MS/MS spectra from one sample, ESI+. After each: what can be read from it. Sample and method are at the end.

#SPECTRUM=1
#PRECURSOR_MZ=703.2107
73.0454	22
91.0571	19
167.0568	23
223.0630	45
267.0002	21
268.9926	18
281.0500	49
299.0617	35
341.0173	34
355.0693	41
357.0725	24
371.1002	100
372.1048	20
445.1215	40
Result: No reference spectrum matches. No confident formula. RT 1572 s.

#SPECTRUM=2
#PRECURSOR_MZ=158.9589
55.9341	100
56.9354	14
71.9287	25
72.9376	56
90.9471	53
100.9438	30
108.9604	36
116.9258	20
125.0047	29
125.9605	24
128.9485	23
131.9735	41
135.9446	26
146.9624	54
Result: Likely inorganic or metal-containing ion. Estimated probability 0.80. RT 1777 s.

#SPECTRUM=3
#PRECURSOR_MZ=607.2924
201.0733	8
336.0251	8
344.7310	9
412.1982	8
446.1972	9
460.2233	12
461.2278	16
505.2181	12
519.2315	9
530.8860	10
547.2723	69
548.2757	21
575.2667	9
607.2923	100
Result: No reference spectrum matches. No confident formula. Precursor loses CH4O to 575.2667, C2H4O2 to 547.2723. RT 1201 s.

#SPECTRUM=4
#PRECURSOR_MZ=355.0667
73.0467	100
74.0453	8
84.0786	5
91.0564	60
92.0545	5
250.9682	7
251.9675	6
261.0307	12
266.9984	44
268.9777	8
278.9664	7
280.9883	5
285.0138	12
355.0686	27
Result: Likely siloxane background ion. Estimated probability 0.95. RT 1608 s.

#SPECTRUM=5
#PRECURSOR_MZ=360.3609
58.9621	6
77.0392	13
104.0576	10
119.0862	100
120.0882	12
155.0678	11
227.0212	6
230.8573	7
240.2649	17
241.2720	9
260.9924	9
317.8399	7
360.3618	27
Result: Tentative composition C25H46N+. This scan alone may not settle the call. Estimated probability 0.73. RT 1094 s.

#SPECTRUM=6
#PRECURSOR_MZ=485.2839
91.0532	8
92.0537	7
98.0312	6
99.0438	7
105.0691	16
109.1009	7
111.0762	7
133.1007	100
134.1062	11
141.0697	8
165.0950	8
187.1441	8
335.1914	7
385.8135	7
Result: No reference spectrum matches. No confident formula. Low-mass fragments fit 141.0697 C11H9+, 133.1007 C10H13+, 109.1009 C8H13+. RT 1356 s.

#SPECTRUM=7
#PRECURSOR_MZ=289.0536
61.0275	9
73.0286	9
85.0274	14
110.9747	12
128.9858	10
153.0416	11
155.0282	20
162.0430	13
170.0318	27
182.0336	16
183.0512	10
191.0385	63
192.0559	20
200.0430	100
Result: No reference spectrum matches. No confident formula. Low-mass fragments fit 73.0286 C3H5O2+, 61.0275 C2H5O2+. RT 85 s.

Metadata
Sample origin: Nepenthes x ventrata
MS platform: Bruker Daltonics maXis series
Study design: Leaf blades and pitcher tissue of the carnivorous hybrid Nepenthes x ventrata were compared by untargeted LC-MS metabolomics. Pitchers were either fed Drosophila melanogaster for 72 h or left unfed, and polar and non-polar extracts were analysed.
Treatment: fed Drosophila melanogaster
Method: diluted 1:10 injection, positive mode
Extract: polar (methanol buffer)
Material: pitcher tissue
Time: 72 h
Dataset: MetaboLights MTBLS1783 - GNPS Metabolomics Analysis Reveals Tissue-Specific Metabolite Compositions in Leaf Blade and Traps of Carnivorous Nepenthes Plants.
